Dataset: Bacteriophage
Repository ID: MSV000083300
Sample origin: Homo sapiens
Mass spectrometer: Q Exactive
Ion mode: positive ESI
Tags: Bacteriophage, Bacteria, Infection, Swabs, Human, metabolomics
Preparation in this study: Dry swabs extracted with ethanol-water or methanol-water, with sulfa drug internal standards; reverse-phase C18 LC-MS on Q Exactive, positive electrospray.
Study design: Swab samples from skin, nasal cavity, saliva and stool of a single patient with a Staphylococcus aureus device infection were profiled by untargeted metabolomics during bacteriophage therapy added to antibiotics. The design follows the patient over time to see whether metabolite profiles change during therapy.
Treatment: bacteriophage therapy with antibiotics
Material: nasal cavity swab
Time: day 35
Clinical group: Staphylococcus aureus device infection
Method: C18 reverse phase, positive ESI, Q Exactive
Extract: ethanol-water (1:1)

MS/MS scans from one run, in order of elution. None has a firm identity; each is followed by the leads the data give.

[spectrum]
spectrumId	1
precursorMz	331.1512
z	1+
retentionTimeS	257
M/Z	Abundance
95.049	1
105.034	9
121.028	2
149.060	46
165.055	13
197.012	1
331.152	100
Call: Best ion formula, uncertain: C17H24NaO5+. A better scan would help confirm this. Estimated probability 0.81.

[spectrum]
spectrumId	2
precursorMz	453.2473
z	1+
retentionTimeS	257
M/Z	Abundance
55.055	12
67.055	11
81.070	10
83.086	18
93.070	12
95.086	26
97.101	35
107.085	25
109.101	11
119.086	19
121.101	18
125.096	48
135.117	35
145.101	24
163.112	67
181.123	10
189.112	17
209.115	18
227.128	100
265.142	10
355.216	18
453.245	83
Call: Possibly a dimer of the ion at 227.128. By mass alone: 163.112 C11H15O+, 145.101 C11H13+, 135.117 C10H15+, 125.096 C8H13O+, 119.086 C9H11+, 107.085 C8H11+, 97.101 C7H13+, 95.086 C7H11+. Candidate ion formulas, none certain: C24H37O8+ (84% of fragment height).

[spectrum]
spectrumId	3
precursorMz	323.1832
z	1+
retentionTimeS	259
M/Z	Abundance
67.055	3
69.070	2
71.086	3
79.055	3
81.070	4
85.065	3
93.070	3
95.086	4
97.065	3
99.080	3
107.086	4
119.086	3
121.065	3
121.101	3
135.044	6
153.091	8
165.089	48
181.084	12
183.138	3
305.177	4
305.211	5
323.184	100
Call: By mass alone: 153.091 C9H13O2+, 121.101 C9H13+, 107.086 C8H11+, 95.086 C7H11+, 93.070 C7H9+, 81.070 C6H9+, 79.055 C6H7+, 71.086 C5H11+.

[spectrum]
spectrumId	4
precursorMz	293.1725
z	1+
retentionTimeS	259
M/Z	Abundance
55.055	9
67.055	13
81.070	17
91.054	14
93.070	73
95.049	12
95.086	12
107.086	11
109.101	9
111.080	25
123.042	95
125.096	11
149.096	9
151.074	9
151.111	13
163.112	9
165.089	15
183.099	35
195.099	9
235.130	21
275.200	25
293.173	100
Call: Ion C15H26NaO4+, likely [M+Na]+ of C15H26O4; structure open. A better scan would help confirm this. Estimated probability 0.70.

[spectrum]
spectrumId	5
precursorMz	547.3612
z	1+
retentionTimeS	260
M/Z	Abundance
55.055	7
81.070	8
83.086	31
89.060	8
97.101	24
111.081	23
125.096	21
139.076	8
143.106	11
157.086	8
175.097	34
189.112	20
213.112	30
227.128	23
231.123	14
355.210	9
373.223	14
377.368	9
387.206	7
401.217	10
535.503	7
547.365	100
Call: By mass alone: 157.086 C8H13O3+, 139.076 C8H11O2+, 125.096 C8H13O+, 111.081 C7H11O+, 97.101 C7H13+, 89.060 C4H9O2+, 83.086 C6H11+, 81.070 C6H9+. Candidate ion formulas, none certain: C32H51O7+ (77% of fragment height).

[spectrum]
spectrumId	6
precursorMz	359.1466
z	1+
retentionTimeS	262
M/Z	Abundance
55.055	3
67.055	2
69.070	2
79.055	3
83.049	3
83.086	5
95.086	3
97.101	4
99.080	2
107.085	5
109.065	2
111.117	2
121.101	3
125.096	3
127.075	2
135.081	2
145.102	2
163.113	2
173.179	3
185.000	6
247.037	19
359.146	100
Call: Ion C18H24NaO6+, likely [M+Na]+ of C18H24O6; structure open. A better scan would help confirm this. Estimated probability 0.71.

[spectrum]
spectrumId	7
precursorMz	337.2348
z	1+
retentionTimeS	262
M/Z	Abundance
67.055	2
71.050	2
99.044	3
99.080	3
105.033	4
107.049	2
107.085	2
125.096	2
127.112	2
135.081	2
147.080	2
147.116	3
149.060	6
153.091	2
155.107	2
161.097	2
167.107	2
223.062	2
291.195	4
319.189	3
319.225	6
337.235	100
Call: Mass differences fit H2O to 319.225. Best ion formula, uncertain: C18H34NaO4+. Estimated probability 0.59.

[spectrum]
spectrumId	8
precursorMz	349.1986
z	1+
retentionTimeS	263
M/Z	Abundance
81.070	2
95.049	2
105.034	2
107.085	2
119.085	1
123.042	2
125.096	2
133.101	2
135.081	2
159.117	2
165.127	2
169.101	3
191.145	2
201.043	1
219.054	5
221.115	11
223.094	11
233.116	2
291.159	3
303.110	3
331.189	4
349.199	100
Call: Mass differences fit H2O to 331.189. Best ion formula, uncertain: C18H30NaO5+. Estimated probability 0.61.

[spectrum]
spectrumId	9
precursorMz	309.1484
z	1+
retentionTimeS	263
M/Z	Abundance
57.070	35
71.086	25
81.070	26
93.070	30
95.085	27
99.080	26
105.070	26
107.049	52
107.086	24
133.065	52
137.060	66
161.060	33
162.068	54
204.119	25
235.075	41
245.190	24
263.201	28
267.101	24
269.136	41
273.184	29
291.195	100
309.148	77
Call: Mass differences fit C3H6 to 267.101. Best ion formula, uncertain: C20H21O3+. Estimated probability 0.81.
Chance of each structure for C20H22O4 [M+H-H2O]+: Galeon, COc1cc2ccc1Oc1cc(ccc1O)CCC(=O)CCCC2: 0.10; none of these: 0.90

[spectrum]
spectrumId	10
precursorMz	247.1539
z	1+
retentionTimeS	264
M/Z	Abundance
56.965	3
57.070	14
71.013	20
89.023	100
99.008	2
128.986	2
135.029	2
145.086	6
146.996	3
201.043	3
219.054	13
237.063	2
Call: Tentatively dibutyl (s)-malate, CCCCOC(=O)CC(O)C(=O)OCCCC (C12H22O5, [M+H]+). Likely class: Hydroxy acids and derivatives. Estimated probability 0.56.
Chance of each structure for C12H22O5 [M+H]+: dibutyl (s)-malate, CCCCOC(=O)CC(O)C(=O)OCCCC: 0.56; none of these: 0.44

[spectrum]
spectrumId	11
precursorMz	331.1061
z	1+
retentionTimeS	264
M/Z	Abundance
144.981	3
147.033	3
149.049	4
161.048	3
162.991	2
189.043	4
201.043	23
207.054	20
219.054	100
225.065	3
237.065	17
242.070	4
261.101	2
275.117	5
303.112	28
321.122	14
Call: Likely metal adduct ion. Estimated probability 0.88.

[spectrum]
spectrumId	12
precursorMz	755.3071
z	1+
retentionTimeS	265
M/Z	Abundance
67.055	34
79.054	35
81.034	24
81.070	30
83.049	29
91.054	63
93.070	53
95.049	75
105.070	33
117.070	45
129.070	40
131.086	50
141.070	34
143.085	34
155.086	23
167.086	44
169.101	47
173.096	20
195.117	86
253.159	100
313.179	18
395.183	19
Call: Best ion formula, uncertain: C34H52NaO17+. Another ion of the same compound would help confirm this. Estimated probability 0.70.

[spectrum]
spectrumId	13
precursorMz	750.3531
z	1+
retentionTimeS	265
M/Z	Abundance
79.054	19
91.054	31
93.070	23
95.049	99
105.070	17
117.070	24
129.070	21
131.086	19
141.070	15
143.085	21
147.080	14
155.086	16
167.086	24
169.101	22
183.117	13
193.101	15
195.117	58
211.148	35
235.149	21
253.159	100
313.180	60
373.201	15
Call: Ion C34H56NO17+, likely [M+NH4]+ of C34H52O17; structure open. Estimated probability 0.75.

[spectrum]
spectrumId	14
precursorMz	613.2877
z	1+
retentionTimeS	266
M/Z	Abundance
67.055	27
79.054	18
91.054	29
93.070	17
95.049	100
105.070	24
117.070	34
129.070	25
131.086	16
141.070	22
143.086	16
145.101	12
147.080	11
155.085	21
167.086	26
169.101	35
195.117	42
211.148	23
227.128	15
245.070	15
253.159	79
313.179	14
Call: By mass alone: 169.101 C13H13+, 167.086 C13H11+, 129.070 C10H9+, 117.070 C9H9+, 105.070 C8H9+, 95.049 C6H7O+, 91.054 C7H7+, 67.055 C5H7+.

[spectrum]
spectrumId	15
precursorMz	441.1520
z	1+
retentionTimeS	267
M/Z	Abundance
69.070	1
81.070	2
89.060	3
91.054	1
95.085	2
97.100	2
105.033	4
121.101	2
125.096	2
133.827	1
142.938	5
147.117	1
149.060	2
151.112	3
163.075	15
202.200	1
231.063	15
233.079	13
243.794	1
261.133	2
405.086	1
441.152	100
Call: Ion C22H26NaO8+, likely [M+Na]+ of C22H26O8; structure open. Estimated probability 0.83.

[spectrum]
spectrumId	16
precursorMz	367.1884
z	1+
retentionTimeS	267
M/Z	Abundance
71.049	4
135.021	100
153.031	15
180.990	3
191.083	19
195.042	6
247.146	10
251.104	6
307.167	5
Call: Ion C16H32O7P+, likely [M+H]+ of C16H31O7P; structure open. Another ion of the same compound would help confirm this. Estimated probability 0.85.

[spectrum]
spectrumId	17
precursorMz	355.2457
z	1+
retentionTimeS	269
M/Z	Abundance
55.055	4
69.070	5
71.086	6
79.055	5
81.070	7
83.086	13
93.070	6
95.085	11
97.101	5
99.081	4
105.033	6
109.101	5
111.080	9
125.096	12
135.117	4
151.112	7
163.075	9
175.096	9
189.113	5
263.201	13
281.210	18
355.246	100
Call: Best ion formula, uncertain: C18H36NaO5+. Another ion of the same compound would help confirm this. Estimated probability 0.77.

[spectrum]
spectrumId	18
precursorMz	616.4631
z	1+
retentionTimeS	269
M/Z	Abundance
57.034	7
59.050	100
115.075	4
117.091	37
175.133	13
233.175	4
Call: Likely PPG (10), CC(O)COC(C)COC(C)COC(C)COC(C)COC(C)COC(C)COC(C)COC(C)COC(C)CO (C30H62O11, [M+NH4]+). Likely class: Organooxygen compounds. Estimated probability 0.81.
Chance of each structure for C30H62O11 [M+NH4]+: PPG (10), CC(O)COC(C)COC(C)COC(C)COC(C)COC(C)COC(C)COC(C)COC(C)COC(C)CO: 0.81; CC(O)COC(C)COC(C)COC(C)COC(C)COCC(C)OCC(C)OCC(C)OCC(C)OCC(C)O: 0.06; none of these: 0.13

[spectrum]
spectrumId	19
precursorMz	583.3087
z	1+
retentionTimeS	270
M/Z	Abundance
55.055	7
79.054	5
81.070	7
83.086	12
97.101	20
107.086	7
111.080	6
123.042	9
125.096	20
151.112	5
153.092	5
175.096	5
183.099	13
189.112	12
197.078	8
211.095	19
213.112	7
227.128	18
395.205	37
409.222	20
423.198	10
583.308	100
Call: Best ion formula, uncertain: C28H48NaO11+. Estimated probability 0.51.

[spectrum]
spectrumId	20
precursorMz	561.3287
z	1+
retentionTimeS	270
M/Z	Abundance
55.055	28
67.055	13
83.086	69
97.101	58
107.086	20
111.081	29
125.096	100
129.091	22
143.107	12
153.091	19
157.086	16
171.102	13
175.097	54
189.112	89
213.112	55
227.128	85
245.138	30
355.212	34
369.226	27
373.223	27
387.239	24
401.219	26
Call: Best ion formula, uncertain: C28H49O11+.

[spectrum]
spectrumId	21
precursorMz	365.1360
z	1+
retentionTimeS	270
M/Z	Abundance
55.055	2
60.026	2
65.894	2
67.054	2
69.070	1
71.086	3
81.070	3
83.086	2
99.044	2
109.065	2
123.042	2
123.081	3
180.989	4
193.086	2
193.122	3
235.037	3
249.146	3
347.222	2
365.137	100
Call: Best ion formula, uncertain: C20H22NaO5+. Estimated probability 0.66.
Chance of each structure for C20H22O5 [M+Na]+: 2-(3,4-dipropoxybenzoyl)benzoic acid, CCCOc1ccc(C(=O)c2ccccc2C(=O)O)cc1OCCC: 0.13; CC(CCCCOc1ccc(C(=O)c2ccccc2)c(O)c1)C(=O)O (in silico): 0.09; none of these: 0.78

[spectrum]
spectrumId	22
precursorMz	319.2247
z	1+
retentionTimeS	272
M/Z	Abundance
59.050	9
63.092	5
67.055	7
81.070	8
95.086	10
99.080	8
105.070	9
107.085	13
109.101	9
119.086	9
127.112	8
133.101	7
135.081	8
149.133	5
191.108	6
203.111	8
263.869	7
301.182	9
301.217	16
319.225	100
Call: Composition C18H32NaO3+; not identified further. Another ion of the same compound would help confirm this. Estimated probability 0.90.
